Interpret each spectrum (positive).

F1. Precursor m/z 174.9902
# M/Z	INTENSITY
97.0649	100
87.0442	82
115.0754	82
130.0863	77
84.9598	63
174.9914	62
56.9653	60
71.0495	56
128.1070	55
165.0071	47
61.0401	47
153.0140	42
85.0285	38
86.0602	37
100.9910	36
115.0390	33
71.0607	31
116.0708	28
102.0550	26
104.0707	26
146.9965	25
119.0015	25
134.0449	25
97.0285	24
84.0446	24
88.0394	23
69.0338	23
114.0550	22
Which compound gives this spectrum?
Precursor loses CO to 146.9965, C2H2O3 to 100.9910. Eluted at 0.4 min.

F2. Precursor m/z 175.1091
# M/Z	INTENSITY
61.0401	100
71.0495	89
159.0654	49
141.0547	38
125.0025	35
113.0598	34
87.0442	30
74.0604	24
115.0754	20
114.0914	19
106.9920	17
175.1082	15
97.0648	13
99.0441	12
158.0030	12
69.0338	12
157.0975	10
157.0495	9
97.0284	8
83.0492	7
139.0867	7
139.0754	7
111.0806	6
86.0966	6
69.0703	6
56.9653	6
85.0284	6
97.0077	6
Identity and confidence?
Assigned ions: 113.0598 C6H9O2+, 87.0442 C4H7O2+, 71.0495 C4H7O+. Ion C7H15N2O3+, likely [M+H]+ of C7H14N2O3; structure open. Eluted at 0.7 min.

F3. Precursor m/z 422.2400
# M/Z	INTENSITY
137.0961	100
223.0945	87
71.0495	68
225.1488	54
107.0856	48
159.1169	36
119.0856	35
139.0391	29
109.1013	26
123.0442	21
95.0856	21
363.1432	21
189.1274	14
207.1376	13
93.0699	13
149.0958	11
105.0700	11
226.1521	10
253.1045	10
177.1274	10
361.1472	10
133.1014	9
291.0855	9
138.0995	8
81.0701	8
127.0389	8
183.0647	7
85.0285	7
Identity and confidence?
Small ions: 159.1169 C12H15+, 119.0856 C9H11+, 109.1013 C8H13+, 107.0856 C8H11+, 95.0856 C7H11+. Eluted at 1.6 min.

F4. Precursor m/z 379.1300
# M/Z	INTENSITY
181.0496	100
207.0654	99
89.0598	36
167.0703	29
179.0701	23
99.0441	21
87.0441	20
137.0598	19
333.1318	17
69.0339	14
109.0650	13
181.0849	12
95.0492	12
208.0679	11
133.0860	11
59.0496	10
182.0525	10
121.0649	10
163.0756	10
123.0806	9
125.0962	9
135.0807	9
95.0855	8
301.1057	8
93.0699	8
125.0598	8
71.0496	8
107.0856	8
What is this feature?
Small ions: 95.0855 C7H11+, 93.0699 C7H9+, 89.0598 C4H9O2+, 87.0441 C4H7O2+, 59.0496 C3H7O+. Often a marker: 89.0598 (polyethylene glycol unit); isomers are possible. Candidate ion formulas, none certain: C19H24O6P+ (93% of fragment height). Eluted at 2.2 min.

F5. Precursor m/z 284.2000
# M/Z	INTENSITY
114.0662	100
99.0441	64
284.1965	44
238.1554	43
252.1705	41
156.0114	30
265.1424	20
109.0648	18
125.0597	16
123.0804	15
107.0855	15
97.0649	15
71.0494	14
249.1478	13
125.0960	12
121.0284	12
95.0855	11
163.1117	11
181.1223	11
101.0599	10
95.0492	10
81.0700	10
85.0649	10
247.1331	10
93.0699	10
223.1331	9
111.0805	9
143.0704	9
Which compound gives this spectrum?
Small ions: 107.0855 C8H11+, 95.0855 C7H11+, 93.0699 C7H9+, 81.0700 C6H9+. Eluted at 2.2 min.

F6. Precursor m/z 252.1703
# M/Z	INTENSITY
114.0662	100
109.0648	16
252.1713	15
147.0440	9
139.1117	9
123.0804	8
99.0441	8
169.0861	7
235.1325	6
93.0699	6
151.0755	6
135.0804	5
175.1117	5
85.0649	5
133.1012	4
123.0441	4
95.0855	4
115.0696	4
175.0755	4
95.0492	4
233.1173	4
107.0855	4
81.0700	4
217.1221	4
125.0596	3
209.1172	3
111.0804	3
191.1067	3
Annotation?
Small ions: 93.0699 C7H9+. Candidate ion formulas, none certain: C13H22N3O2+ (79% of fragment height). Eluted at 2.3 min.

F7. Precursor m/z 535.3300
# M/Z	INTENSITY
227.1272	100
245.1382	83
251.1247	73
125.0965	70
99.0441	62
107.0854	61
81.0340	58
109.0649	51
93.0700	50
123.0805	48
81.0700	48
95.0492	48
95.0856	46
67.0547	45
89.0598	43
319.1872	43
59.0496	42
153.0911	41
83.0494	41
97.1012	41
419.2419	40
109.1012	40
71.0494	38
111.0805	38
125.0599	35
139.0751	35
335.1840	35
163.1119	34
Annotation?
Small ions: 107.0854 C8H11+, 95.0856 C7H11+, 93.0700 C7H9+, 81.0700 C6H9+, 67.0547 C5H7+. Eluted at 2.9 min.

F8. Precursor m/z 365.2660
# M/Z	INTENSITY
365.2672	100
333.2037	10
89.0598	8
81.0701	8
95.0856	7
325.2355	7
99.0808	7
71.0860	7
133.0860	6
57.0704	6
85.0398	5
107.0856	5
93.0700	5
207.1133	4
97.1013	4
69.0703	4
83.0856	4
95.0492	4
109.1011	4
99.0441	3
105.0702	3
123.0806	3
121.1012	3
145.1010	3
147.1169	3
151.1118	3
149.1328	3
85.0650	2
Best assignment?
Main product ions: 325.2355 C19H33O4+, 99.0808 C6H11O+, 95.0856 C7H11+, 81.0701 C6H9+. Ion C22H37O4+, likely [M+H]+ of C22H36O4; structure open. Eluted at 4.1 min.

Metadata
Sample origin: Homo sapiens
MS platform: Q Exactive
Study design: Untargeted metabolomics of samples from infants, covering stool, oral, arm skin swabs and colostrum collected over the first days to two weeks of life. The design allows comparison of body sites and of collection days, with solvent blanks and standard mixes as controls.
Material: oral cavity swab
Time: day 6
Method: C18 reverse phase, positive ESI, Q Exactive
Extract: ethanol-water (9:1)
Keywords: SEED, untargeted metabolomics, fecal
